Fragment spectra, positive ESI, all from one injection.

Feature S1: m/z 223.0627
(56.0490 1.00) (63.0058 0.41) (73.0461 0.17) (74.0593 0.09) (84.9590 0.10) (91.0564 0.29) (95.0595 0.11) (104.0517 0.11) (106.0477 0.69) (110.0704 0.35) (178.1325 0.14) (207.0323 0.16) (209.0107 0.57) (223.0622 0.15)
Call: Small ions: 110.0704 C5H8N3+, 95.0595 C5H7N2+, 56.0490 C3H6N+. Possible markers: 110.0704 (histidine immonium). Elutes at 2.9 min.

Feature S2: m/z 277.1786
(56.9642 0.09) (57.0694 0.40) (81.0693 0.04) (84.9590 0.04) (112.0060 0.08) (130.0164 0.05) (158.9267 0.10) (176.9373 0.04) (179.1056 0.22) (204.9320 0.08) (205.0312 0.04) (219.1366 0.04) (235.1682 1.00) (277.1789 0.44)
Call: Ion formula C17H25O3+; adduct and structure open. A better scan would help confirm this. Elutes at 2.9 min.
Peak formulas, by exact mass: 57.0694 = C4H9+; 179.1056 = C11H15O2+ loss of C6H10O; 219.1366 = C14H19O2+ loss of C3H6O; 235.1682 = C15H23O2+ loss of C2H2O; 277.1789 = precursor

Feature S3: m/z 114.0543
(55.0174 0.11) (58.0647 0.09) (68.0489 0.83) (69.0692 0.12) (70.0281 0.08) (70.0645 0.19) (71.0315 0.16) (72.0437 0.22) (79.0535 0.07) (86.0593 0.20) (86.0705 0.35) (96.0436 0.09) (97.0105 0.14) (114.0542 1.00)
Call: Likely formula C5H7NO2 ([M+H]+, ion C5H8NO2+). Elutes at 2.9 min.
Peak formulas, by exact mass: 55.0174 = C3H3O+ loss of C2H5NO; 58.0647 = C3H8N+ loss of C2O2; 68.0489 = C4H6N+ loss of CH2O2; 70.0281 = C3H4NO+ loss of C2H4O; 70.0645 = C4H8N+ loss of CO2; 72.0437 = C3H6NO+ loss of C2H2O; 86.0593 = C4H8NO+ loss of CO; 96.0436 = C5H6NO+ loss of H2O; 114.0542 = precursor

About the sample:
Organism: Homo sapiens
Mass spectrometer: Orbitrap Fusion Lumos
Study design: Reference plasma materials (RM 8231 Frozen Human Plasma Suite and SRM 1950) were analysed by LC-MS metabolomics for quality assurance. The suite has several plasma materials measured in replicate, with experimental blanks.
Run details: group: suite 3 material A; material: plasma (NIST RM 8231 suite); method: C18 HSS T3, positive mode; extract: cold ethanol protein precipitation
Data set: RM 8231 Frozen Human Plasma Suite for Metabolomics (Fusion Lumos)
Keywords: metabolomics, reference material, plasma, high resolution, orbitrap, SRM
